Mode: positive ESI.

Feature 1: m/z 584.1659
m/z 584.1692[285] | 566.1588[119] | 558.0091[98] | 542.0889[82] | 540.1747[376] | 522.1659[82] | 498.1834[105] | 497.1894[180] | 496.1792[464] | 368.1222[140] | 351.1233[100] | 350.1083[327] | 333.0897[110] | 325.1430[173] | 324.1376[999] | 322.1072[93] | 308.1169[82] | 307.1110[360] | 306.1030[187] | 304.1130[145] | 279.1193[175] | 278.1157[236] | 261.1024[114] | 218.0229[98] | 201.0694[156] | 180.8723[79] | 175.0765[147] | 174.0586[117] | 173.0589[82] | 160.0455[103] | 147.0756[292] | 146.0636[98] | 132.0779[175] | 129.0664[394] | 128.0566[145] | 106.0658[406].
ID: Neutral losses: CO2 to 540.1747. Small ions: 147.0756 C5H11N2O3+. Elutes at 154 s.

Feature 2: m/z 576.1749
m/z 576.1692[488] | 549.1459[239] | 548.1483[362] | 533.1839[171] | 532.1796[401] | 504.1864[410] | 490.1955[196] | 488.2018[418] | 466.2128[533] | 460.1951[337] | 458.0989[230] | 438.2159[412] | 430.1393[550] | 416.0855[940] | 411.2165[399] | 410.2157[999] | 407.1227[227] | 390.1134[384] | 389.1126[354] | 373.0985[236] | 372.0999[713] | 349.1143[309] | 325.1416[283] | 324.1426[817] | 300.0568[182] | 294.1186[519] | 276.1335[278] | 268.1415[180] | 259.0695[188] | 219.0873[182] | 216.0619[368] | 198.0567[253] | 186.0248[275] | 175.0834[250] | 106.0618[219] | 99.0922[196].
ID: C23H31N5NaO9S+; most likely C23H31N5O9S as [M+Na]+. No structure assigned. This ion alone may not settle the call. Estimated probability 0.73. Elutes at 165 s.
Peaks: 99.0922 C5H11N2+; 175.0834 C8H12N2NaO+; 198.0567 C7H10N4OS+•; 268.1415 C14H19N3NaO+; 410.2157 C20H29N5NaO3+; 504.1864 C21H31N5NaO6S+; 576.1692 C23H31N5NaO9S+ (precursor)

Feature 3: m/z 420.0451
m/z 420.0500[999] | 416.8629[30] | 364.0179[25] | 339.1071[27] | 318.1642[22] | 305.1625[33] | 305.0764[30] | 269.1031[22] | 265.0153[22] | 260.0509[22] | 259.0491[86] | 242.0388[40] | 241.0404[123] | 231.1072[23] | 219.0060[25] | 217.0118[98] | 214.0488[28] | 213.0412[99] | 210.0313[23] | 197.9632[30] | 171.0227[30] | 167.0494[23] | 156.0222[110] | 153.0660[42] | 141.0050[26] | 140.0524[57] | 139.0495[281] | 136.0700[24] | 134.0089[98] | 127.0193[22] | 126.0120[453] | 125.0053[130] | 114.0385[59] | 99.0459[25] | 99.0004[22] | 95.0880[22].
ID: Small ions: 139.0495 C6H7N2O2+. Tentative formulas, best first: C15H19ClN3O5S2+ (score 0.14, explains 86%). Elutes at 170 s.

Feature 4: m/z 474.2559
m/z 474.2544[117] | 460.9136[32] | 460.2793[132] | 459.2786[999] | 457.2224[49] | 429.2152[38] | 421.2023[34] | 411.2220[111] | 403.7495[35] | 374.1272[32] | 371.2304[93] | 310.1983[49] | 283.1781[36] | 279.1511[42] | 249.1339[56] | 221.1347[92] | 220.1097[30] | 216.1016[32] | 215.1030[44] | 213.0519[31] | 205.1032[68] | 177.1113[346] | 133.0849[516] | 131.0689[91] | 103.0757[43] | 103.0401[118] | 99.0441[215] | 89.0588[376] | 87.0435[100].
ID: Small ions: 99.0441 C5H7O2+, 89.0588 C4H9O2+, 87.0435 C4H7O2+. Often a marker: 89.0588 (polyethylene glycol unit); isomers are possible. Elutes at 176 s.

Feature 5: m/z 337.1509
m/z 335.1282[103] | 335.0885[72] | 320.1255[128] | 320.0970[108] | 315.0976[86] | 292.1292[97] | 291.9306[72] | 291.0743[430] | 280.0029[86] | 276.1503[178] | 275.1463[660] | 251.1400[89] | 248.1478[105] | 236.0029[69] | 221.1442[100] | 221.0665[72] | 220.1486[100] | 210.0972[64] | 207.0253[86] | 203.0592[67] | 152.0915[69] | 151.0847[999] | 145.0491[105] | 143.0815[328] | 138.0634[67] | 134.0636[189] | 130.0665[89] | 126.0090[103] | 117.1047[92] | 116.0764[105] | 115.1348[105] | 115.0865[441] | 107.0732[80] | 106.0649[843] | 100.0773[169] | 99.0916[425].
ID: Composition C15H21N4O5+; not identified further. This scan alone may not settle the call. Elutes at 133 s.

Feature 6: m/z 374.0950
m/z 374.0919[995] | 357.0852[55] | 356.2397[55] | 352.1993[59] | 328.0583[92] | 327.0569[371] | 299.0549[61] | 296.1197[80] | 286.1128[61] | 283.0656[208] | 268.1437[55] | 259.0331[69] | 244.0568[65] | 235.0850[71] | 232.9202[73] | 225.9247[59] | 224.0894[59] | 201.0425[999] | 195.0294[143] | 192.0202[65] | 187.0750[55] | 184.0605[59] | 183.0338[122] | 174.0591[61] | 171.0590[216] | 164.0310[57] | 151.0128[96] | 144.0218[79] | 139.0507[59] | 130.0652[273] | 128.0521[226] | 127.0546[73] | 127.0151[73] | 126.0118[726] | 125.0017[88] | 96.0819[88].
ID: Small ions: 130.0652 C9H8N+, 127.0546 C10H7+. Often a marker: 130.0652 (indole methylene); isomers are possible. Elutes at 148 s.

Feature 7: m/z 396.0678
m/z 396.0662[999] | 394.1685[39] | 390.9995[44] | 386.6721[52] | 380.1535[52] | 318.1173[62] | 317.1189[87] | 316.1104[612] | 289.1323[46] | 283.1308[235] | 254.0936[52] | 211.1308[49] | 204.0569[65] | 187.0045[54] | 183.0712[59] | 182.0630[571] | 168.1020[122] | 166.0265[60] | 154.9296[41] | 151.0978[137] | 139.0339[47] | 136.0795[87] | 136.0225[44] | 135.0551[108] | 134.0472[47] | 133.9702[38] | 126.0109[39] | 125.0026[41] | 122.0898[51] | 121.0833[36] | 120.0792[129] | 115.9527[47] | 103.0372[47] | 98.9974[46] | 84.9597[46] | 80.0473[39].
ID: C16H18N3O5S2+; most likely C16H17N3O5S2 as [M+H]+. No structure assigned. This scan alone may not settle the call. Estimated probability 0.90. Elutes at 171 s.
Peaks: 126.0109 C4H4N3S+; 135.0551 C7H7N2O+; 139.0339 C2H7N2O5+; 168.1020 C9H14NO2+; 182.0630 C9H12NOS+; 283.1308 C16H17N3O2+•; 316.1104 C16H18N3O2S+; 396.0662 C16H18N3O5S2+ (precursor)
Ranked candidates for C16H17N3O5S2 [M+H]+: COc1c(C)cnc(CSc2nc3ccc(OS(=O)(=O)O)cc3[nH]2)c1C (in silico): 20%; something else: 80%

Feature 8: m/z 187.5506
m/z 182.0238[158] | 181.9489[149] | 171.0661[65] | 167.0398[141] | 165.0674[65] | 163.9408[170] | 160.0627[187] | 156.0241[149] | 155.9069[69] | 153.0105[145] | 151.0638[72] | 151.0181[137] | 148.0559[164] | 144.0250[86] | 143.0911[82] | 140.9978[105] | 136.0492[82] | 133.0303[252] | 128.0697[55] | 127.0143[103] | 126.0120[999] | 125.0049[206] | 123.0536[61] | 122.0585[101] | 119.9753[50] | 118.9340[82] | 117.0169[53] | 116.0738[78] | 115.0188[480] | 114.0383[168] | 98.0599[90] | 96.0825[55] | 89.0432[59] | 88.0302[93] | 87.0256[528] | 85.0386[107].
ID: Unknown. Elutes at 149 s.

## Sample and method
Organism or sample type: Homo sapiens
MS platform: maXis impact HD
Study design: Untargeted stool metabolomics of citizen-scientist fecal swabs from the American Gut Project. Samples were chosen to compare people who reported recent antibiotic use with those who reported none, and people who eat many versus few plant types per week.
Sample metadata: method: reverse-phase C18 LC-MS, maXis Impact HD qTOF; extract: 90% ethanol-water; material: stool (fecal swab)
Title: American Gut Phase 1 - Metabolomics
MassIVE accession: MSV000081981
